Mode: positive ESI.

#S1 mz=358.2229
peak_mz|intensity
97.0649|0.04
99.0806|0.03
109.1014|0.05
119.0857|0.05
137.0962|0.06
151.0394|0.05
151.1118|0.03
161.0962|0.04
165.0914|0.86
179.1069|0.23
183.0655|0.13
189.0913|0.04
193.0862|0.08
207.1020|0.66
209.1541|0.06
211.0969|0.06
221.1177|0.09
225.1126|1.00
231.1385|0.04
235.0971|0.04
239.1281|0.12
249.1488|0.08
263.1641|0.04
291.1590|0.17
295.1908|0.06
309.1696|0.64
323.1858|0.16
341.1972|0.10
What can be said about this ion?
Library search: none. No confident formula. Low-mass fragments fit 165.0914 C10H13O2+, 137.0962 C9H13O+, 119.0857 C9H11+. RT 558 s.

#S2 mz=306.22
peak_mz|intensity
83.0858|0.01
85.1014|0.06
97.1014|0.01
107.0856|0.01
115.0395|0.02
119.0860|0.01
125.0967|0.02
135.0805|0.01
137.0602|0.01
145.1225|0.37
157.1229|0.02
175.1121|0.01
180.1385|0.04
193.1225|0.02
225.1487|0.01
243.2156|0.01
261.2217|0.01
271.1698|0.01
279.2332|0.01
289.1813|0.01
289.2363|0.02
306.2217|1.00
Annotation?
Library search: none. No confident formula. Low-mass fragments fit 157.1229 C9H17O2+, 145.1225 C8H17O2+, 85.1014 C6H13+. RT 559 s.

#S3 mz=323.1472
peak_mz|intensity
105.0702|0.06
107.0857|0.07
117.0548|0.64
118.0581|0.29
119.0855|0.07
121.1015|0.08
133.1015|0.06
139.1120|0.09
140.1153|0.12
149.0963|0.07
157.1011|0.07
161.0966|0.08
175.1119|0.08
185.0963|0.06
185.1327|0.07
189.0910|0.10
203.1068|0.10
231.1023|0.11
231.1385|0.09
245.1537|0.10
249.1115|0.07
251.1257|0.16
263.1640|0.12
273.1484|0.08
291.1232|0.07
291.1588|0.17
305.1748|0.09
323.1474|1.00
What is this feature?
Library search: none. No confident formula. Low-mass fragments fit 157.1011 C12H13+, 149.0963 C10H13O+, 139.1120 C9H15O+, 133.1015 C10H13+, 121.1015 C9H13+, 119.0855 C9H11+, 117.0548 C5H9O3+, 107.0857 C8H11+, 105.0702 C8H9+. RT 563 s.

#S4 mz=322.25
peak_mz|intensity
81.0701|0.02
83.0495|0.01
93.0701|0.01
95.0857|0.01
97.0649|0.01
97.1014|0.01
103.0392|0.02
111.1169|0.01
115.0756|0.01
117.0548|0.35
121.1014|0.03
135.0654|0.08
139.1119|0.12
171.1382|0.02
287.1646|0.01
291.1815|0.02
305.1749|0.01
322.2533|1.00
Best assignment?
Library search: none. No confident formula. Low-mass fragments fit 139.1119 C9H15O+, 121.1014 C9H13+, 117.0548 C5H9O3+, 103.0392 C4H7O3+, 81.0701 C6H9+. RT 565 s.

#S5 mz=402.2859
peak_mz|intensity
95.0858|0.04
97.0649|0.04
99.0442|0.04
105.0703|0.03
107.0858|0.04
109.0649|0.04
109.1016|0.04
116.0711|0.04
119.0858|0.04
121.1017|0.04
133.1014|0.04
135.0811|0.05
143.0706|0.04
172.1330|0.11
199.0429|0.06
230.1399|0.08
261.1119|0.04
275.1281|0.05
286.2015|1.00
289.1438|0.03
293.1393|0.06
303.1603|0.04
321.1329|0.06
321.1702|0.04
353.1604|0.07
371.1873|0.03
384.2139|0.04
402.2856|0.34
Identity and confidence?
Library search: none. No confident formula. RT 568 s.

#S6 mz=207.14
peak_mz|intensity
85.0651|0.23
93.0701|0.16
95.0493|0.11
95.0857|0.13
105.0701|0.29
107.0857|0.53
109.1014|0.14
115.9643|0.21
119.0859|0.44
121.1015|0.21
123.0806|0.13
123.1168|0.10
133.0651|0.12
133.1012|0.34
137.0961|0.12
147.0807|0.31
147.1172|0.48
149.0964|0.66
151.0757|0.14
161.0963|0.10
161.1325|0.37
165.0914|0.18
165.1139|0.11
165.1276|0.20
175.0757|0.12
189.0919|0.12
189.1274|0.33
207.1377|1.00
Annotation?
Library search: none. No confident formula. Low-mass fragments fit 165.1276 C11H17O+, 165.0914 C10H13O2+, 161.1325 C12H17+, 151.0757 C9H11O2+, 149.0964 C10H13O+, 147.1172 C11H15+, 137.0961 C9H13O+, 123.0806 C8H11O+, 121.1015 C9H13+, 119.0859 C9H11+, 109.1014 C8H13+, 107.0857 C8H11+, 105.0701 C8H9+, 95.0857 C7H11+, 95.0493 C6H7O+, 93.0701 C7H9+, 85.0651 C5H9O+. RT 568 s.

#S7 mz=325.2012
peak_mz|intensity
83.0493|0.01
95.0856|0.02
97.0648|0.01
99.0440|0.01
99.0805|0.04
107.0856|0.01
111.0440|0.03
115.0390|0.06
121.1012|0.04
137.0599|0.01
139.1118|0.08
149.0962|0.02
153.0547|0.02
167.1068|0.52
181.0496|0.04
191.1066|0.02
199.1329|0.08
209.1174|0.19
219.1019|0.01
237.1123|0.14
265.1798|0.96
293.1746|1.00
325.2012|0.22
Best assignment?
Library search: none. No confident formula. Low-mass fragments fit 139.1118 C9H15O+, 115.0390 C5H7O3+. RT 571 s.

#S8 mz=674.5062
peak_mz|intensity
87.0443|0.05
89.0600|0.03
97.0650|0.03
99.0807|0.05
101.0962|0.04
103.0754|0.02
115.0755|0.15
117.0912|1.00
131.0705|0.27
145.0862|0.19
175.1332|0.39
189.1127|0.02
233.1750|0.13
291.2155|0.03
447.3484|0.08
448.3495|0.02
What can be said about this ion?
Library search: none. No confident formula. Low-mass fragments fit 145.0862 C7H13O3+, 131.0705 C6H11O3+, 117.0912 C6H13O2+, 115.0755 C6H11O2+. RT 572 s.

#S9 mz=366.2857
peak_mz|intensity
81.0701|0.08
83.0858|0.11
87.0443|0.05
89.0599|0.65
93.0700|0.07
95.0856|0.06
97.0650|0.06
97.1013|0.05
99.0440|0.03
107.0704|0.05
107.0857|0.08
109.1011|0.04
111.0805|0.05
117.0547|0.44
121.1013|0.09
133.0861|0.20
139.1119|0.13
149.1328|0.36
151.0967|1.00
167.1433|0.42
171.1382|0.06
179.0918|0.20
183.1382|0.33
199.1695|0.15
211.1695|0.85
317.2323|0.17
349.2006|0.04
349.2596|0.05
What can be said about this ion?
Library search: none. No confident formula. Low-mass fragments fit 151.0967 C6H15O4+, 149.1328 C11H17+, 139.1119 C9H15O+, 133.0861 C6H13O3+, 121.1013 C9H13+, 117.0547 C5H9O3+, 107.0857 C8H11+, 107.0704 C4H11O3+, 97.1013 C7H13+, 97.0650 C6H9O+, 95.0856 C7H11+, 93.0700 C7H9+, 89.0599 C4H9O2+, 83.0858 C6H11+, 81.0701 C6H9+. RT 574 s.

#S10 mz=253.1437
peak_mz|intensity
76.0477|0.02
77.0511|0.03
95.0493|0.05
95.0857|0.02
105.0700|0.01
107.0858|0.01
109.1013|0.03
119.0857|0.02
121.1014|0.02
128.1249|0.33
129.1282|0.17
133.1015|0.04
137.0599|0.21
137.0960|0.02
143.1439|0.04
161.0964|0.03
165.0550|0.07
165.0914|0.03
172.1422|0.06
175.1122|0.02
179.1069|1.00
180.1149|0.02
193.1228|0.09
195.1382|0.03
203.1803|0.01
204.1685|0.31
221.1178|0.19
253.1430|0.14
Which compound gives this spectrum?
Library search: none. No confident formula. Low-mass fragments fit 129.1282 C8H17O+. RT 574 s.

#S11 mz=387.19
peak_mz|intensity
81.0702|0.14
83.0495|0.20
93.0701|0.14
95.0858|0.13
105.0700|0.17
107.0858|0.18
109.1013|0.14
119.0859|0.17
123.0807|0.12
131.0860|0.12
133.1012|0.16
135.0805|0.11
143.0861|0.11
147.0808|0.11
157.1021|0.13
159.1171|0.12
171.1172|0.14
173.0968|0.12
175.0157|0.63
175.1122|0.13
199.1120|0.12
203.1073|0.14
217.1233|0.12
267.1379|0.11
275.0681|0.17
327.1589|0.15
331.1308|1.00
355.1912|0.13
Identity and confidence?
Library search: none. No confident formula. Low-mass fragments fit 171.1172 C13H15+, 159.1171 C12H15+, 143.0861 C11H11+, 135.0805 C9H11O+, 133.1012 C10H13+, 131.0860 C10H11+, 123.0807 C8H11O+, 119.0859 C9H11+, 109.1013 C8H13+, 107.0858 C8H11+, 105.0700 C8H9+, 95.0858 C7H11+, 93.0701 C7H9+, 83.0495 C5H7O+, 81.0702 C6H9+. RT 574 s.

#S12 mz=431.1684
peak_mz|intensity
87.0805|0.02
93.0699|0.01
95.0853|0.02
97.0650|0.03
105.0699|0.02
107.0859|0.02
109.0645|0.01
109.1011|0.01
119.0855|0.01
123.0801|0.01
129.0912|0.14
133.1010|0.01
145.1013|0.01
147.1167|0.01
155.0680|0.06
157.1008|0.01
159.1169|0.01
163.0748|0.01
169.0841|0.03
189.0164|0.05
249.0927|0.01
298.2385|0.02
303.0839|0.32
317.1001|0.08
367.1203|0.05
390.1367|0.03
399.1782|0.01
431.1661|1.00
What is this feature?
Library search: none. No confident formula. Low-mass fragments fit 129.0912 C7H13O2+, 107.0859 C8H11+, 97.0650 C6H9O+, 95.0853 C7H11+, 87.0805 C5H11O+. RT 575 s.

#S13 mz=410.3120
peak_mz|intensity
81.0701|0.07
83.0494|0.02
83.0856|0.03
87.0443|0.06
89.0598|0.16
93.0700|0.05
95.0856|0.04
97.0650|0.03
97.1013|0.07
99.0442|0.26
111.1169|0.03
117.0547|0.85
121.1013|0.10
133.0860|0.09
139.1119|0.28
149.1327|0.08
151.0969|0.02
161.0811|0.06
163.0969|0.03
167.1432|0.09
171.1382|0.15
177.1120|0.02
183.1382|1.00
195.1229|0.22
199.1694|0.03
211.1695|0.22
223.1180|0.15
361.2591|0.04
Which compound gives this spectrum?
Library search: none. No confident formula. Low-mass fragments fit 171.1382 C10H19O2+, 167.1432 C11H19O+, 161.0811 C7H13O4+, 149.1327 C11H17+, 139.1119 C9H15O+, 133.0860 C6H13O3+, 121.1013 C9H13+, 117.0547 C5H9O3+, 99.0442 C5H7O2+, 97.1013 C7H13+, 89.0598 C4H9O2+, 87.0443 C4H7O2+, 81.0701 C6H9+. RT 575 s.

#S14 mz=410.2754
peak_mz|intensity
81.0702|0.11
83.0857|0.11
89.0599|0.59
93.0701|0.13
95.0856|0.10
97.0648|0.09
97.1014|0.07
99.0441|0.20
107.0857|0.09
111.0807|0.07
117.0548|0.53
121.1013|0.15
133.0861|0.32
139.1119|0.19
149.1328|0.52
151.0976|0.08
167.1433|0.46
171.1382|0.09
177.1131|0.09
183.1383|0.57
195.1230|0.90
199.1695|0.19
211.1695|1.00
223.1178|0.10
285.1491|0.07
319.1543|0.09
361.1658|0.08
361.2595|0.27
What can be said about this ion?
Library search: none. No confident formula. Low-mass fragments fit 171.1382 C10H19O2+, 167.1433 C11H19O+, 149.1328 C11H17+, 139.1119 C9H15O+, 133.0861 C6H13O3+, 121.1013 C9H13+, 117.0548 C5H9O3+, 111.0807 C7H11O+, 107.0857 C8H11+, 99.0441 C5H7O2+, 97.1014 C7H13+, 97.0648 C6H9O+, 95.0856 C7H11+, 93.0701 C7H9+, 89.0599 C4H9O2+, 83.0857 C6H11+, 81.0702 C6H9+. RT 576 s.

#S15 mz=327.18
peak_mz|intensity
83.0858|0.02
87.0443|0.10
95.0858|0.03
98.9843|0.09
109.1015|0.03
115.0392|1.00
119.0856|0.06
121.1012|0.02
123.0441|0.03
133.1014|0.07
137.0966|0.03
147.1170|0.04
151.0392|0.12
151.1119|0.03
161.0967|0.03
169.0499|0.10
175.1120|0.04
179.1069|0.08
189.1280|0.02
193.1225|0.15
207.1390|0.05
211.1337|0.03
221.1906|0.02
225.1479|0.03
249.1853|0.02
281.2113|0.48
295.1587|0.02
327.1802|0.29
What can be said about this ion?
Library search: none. No confident formula. Low-mass fragments fit 169.0499 C8H9O4+, 133.1014 C10H13+, 119.0856 C9H11+, 115.0392 C5H7O3+, 87.0443 C4H7O2+. RT 580 s.

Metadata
Source given for the study: environmental samples
Mass spectrometer: Q Exactive
Sample: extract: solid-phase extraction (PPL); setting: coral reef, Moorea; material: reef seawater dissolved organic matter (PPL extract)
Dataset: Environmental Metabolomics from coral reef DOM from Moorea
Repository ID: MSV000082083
